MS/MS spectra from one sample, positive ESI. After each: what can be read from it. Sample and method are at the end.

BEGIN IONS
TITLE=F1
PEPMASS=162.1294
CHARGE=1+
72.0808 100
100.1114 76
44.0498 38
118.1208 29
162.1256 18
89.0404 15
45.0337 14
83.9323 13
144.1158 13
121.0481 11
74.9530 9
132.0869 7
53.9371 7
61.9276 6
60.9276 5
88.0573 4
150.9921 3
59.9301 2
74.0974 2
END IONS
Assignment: Fragments with one fitting formula: 100.1114 C6H14N+, 72.0808 C4H10N+, 44.0498 C2H6N+. No confident formula. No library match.

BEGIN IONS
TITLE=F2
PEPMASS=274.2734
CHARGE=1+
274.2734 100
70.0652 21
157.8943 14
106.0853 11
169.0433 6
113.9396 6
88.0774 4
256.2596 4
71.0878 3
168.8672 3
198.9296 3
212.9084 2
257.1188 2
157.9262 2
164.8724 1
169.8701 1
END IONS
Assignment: Ion C16H36NO2+, likely [M+H]+ of C16H35NO2; structure open.

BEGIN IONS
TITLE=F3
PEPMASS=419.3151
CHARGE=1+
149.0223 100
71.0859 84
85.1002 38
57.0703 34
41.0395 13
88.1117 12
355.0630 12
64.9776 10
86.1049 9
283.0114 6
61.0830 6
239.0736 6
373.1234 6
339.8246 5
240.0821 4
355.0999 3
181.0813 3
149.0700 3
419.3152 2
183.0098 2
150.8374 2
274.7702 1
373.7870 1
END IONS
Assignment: Tentative composition C26H43O4+. This spectrum alone may not be enough to confirm it. Estimated probability 0.70.
Fragment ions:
  41.0395 C3H5+
  57.0703 C4H9+
  71.0859 C5H11+
  85.1002 C6H13+
  149.0223 C8H5O3+
  419.3152 C26H43O4+ (precursor)

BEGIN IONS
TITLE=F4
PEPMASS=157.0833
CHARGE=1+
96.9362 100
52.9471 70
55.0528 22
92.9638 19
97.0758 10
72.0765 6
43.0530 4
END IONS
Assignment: Reads as inorganic or metal-containing ion. Estimated probability 0.80.

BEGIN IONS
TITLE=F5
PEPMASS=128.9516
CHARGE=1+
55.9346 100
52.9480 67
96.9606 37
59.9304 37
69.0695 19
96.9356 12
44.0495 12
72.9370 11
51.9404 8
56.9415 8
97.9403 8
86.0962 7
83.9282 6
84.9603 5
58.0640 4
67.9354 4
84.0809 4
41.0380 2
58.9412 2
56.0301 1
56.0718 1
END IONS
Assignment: Reads as inorganic or metal-containing ion. Estimated probability 0.80.

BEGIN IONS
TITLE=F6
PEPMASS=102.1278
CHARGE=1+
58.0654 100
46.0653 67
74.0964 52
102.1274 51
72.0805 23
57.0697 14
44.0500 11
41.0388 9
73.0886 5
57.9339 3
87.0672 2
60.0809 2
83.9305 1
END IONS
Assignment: [M+H]+ of C6H15N, probably Triethylamine, CCN(CC)CC. Class: Organonitrogen compounds. Estimated probability 0.80.
Fragment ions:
  41.0388 C3H5+ loss of C3H11N
  44.0500 C2H6N+ loss of C4H10
  46.0653 C2H8N+ loss of C4H8
  57.0697 C4H9+ loss of C2H7N
  58.0654 C3H8N+ loss of C3H8
  72.0805 C4H10N+ loss of C2H6
  74.0964 C4H12N+ loss of C2H4
  102.1274 C6H16N+ (precursor)
Chance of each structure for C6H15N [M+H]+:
  Triethylamine, CCN(CC)CC 80%
  other 20%

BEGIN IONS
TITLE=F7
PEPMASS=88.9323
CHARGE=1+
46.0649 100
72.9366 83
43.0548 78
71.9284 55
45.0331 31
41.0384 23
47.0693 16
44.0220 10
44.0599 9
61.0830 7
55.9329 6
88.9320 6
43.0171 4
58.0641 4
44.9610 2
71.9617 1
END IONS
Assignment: Probably not a sample metabolite as such: iron adduct ion, FeHO2+. Estimated probability 0.97.

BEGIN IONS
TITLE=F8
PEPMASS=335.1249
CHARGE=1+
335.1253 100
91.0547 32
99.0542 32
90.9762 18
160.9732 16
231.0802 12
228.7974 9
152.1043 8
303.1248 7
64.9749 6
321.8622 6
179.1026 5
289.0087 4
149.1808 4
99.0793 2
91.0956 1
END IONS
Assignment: Fragments with one fitting formula: 99.0542 C4H7N2O+, 91.0547 C7H7+. No confident formula. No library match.

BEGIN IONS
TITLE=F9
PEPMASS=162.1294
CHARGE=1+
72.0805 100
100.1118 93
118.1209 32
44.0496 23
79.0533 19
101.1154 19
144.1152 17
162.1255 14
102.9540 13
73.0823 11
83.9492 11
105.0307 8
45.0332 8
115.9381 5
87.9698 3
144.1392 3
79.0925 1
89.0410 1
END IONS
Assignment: Fragments with one fitting formula: 100.1118 C6H14N+, 72.0805 C4H10N+, 44.0496 C2H6N+. No confident formula. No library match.

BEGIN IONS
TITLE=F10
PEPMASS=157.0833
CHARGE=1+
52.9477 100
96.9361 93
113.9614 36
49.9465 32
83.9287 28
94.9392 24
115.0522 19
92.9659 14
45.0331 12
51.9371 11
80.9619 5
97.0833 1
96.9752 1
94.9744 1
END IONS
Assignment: Reads as inorganic or metal-containing ion. Estimated probability 0.80.

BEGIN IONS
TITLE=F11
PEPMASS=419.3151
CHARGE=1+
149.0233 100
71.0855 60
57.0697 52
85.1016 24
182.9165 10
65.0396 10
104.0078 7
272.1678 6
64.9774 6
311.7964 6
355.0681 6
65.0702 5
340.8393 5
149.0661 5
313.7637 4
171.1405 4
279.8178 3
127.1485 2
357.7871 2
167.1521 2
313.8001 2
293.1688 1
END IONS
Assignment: Tentative composition C26H43O4+. This spectrum alone may not be enough to confirm it. Estimated probability 0.72.
Fragment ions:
  57.0697 C4H9+
  71.0855 C5H11+
  85.1016 C6H13+
  149.0233 C8H5O3+

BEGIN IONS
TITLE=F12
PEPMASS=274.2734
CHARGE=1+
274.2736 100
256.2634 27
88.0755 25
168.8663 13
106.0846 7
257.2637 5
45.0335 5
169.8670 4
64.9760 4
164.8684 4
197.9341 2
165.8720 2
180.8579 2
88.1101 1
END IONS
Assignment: The ion is C16H36NO2+. Estimated probability 0.98.
Fragment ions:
  45.0335 C2H5O+
  88.0755 C4H10NO+
  256.2634 C16H34NO+ loss of H2O
  274.2736 C16H36NO2+ (precursor)
Chance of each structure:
  Palmitic acid, CCCCCCCCCCCCCCCC(=O)O as [M+NH4]+ 30%
  Lauryldiethanolamine, CCCCCCCCCCCCN(CCO)CCO as [M+H]+ 27%
  other 43%

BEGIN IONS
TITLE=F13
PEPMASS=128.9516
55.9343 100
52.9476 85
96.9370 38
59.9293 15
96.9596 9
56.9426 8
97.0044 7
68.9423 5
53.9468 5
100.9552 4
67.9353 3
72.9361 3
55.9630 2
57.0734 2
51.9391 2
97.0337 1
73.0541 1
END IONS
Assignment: Reads as inorganic or metal-containing ion. Estimated probability 0.80.

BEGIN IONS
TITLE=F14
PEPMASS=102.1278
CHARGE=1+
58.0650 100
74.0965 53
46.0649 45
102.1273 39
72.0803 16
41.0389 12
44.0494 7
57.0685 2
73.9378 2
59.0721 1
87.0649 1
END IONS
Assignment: [M+H]+ of C6H15N, probably Triethylamine, CCN(CC)CC. Estimated probability 0.80.
Fragment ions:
  41.0389 C3H5+ loss of C3H11N
  44.0494 C2H6N+ loss of C4H10
  46.0649 C2H8N+ loss of C4H8
  58.0650 C3H8N+ loss of C3H8
  72.0803 C4H10N+ loss of C2H6
  74.0965 C4H12N+ loss of C2H4
  102.1273 C6H16N+ (precursor)
Chance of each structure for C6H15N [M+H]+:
  Triethylamine, CCN(CC)CC 80%
  other 20%

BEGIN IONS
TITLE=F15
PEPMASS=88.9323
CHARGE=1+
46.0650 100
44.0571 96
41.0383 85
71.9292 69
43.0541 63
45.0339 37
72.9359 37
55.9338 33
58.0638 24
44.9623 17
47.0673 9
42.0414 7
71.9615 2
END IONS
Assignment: Probably not a sample metabolite as such: iron adduct ion, FeHO2+. Estimated probability 0.97.

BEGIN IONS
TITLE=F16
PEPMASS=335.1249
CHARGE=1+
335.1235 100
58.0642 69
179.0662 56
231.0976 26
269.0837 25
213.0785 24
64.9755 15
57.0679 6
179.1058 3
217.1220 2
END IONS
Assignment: Fragments with one fitting formula: 58.0642 C3H8N+. No confident formula. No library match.

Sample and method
Source: Homo sapiens
MS platform: 6545 Q-TOF LC/MS
Project: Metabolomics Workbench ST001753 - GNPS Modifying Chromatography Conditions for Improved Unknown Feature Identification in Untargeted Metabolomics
